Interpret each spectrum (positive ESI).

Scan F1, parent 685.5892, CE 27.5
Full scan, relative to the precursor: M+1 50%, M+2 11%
52.960 <4>
55.954 <4>
91.897 <6>
91.953 <36>
95.086 <6> C7H11+
97.102 <6> C7H13+
288.750 <6>
303.231 <100>
329.016 <6>
383.371 <11> C28H47+
471.320 <6>
526.018 <6>
685.592 <74> precursor
What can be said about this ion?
Likely formula C46H78O2 ([M+Na]+, ion C46H78NaO2+). This scan alone may not settle the call. Retention time: 21.7 min.
Possible structures for C46H78O2 [M+Na]+ (probability): SE 28:1/18:2, CCCCCC=CCC=CCCCCCCCC(=O)OC1CCC2(C)C(=CCC3C2CCC2(C)C(C(C)CCC(C)C(C)C)CCC32)C1: 0.30 | CCCCCC=CCC=CCCCCCCCC(=O)OC1CCC2(C)C(=CCC3(C)C2CCC2(C)C(C(C)CCCC(C)C)CCC23)C1: 0.08 | CCCCCC=CCC=CCCCCCCCC(=O)OC1CCC2(C)C(=CCC3C2CCC2(C)C(C(C)CCCCC(C)C)CCC32)C1: 0.05 | not listed: 0.57

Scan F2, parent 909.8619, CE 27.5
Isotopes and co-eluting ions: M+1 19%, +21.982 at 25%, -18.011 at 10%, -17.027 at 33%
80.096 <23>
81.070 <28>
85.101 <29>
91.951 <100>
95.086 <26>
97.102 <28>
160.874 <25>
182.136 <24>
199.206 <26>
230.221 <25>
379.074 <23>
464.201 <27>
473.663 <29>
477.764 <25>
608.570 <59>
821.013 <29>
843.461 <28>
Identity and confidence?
Tentative composition C56H113N2O6+. Another ion of the same compound would help confirm this. Much of the strong signal is not assigned to this ion. Retention time: 21.8 min.

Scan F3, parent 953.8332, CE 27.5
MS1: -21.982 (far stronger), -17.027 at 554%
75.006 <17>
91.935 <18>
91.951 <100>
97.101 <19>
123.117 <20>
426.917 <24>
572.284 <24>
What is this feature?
Tentative composition C61H110NO6+. What was isolated is the M+1 isotope of that ion. Retention time: 21.3 min.

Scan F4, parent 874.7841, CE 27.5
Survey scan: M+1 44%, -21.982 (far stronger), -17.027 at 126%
68.085 <25>
76.080 <24>
81.070 <38> C6H9+
83.086 <32> C6H11+
90.991 <27>
91.952 <98>
95.086 <53> C7H11+
109.102 <39> C8H13+
122.029 <25>
123.117 <29> C9H15+
246.965 <29>
270.156 <27>
278.135 <35>
444.049 <30>
471.780 <30>
575.505 <100> C37H67O4+
576.500 <28> C36H66NO4+
601.522 <36> C39H69O4+
Best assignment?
Tentative composition C55H104NO6+. Retention time: 21.6 min.

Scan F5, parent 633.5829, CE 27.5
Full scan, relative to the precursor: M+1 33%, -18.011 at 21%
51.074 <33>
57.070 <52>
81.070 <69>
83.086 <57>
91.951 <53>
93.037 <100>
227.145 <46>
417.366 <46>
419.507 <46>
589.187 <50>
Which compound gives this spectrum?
Tentative composition C41H77O4+. Retention time: 21.8 min.

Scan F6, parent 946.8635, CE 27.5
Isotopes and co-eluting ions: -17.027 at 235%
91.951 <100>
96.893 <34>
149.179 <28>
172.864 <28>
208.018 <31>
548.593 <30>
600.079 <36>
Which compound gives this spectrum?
Tentative composition C60H114NO6+. What was isolated is the M+2 isotope of that ion. Retention time: 21.5 min.

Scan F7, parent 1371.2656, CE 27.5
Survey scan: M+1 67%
154.122 <30>
161.133 <55> C12H17+
277.202 <38>
369.350 <37> C27H45+
397.384 <100> C29H49+
608.577 <38>
1163.999 <35>
1246.403 <36>
Which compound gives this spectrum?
[2M+NH4]+ of C47H80O2; probably SE 29:1/18:2, CCCCCC=CCC=CCCCCCCCC(=O)OC1CCC2(C)C(=CCC3C2CCC2(C)C(C(C)CCC(CC)C(C)C)CCC32)C1 or a near isomer. Class: Steroids and steroid derivatives. Another ion of the same compound would help confirm this. Retention time: 21.8 min.

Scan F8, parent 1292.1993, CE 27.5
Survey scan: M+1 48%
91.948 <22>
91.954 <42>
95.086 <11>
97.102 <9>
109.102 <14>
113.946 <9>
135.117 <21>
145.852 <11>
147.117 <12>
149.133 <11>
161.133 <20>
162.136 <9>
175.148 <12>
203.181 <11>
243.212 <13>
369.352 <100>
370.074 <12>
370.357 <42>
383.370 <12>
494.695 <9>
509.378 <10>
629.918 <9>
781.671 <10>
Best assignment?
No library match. Formula: undetermined. Retention time: 21.7 min.

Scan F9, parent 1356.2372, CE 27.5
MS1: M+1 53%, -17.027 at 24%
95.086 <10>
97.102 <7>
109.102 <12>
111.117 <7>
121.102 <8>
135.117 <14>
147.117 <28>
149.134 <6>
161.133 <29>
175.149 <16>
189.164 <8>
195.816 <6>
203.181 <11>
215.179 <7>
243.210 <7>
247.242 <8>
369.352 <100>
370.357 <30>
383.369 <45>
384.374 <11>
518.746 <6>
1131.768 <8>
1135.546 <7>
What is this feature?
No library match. Formula: undetermined. Retention time: 21.7 min.

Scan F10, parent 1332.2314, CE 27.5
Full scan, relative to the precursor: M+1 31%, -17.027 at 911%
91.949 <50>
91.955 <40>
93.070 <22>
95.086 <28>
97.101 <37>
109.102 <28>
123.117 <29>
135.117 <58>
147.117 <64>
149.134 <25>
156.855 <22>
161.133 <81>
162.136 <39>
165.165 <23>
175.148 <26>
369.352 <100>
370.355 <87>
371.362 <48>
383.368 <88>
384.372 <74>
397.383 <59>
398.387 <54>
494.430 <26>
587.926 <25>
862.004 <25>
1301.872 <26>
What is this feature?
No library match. Formula: undetermined. Retention time: 21.7 min.

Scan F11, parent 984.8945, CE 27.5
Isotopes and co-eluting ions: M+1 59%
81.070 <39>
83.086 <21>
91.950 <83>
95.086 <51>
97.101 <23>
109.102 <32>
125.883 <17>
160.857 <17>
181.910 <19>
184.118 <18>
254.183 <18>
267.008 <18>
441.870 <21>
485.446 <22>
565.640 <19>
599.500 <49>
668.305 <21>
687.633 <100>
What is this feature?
The ion is C63H118NO6+. Retention time: 21.9 min.

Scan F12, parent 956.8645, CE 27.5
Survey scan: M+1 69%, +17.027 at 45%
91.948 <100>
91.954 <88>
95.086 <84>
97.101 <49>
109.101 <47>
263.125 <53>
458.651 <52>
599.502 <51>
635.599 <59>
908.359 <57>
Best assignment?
Tentative composition C61H114NO6+. Much of the strong signal is not assigned to this ion. Retention time: 21.7 min.

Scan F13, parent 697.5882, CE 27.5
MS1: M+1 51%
91.951 <13>
95.086 <3>
109.102 <4> C8H13+
126.864 <2>
135.118 <4> C10H15+
147.117 <4> C11H15+
149.134 <2>
161.134 <5> C12H17+
329.246 <100> C20H34NaO2+
369.353 <9> C27H45+
697.592 <69> precursor
Annotation?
Likely formula C47H78O2 ([M+Na]+, ion C47H78NaO2+). Class: Steroids and steroid derivatives. Retention time: 21.6 min.

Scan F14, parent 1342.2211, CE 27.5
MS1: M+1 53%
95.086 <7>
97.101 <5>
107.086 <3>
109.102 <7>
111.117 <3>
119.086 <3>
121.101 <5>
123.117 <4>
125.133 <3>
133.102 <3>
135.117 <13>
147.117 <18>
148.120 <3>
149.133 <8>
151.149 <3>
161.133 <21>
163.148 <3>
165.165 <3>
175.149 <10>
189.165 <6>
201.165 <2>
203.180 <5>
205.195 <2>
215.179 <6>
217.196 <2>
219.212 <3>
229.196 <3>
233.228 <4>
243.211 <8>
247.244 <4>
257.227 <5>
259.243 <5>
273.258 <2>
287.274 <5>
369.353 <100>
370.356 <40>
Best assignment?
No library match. Formula: undetermined. Retention time: 21.6 min.

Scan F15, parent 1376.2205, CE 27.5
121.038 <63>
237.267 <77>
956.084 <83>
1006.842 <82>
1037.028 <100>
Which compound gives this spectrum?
Tentative composition C94H160NaO4+. Another ion of the same compound would help confirm this. Retention time: 21.8 min.

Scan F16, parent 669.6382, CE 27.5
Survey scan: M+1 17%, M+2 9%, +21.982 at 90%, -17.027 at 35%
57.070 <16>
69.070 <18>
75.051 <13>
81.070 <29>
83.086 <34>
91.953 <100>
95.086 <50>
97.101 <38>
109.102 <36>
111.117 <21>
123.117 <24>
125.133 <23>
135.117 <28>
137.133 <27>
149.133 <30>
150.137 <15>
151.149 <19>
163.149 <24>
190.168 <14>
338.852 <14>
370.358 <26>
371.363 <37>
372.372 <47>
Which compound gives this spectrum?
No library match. Formula: undetermined. Retention time: 21.7 min.

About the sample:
MS platform: Thermo Q Exactive Orbitrap
Sample: run type: pooled QC; chromatography: Reversed phase; Thermo Acclaim C30 (150 x 2.1mm,3um); material: Blood (plasma)
Study: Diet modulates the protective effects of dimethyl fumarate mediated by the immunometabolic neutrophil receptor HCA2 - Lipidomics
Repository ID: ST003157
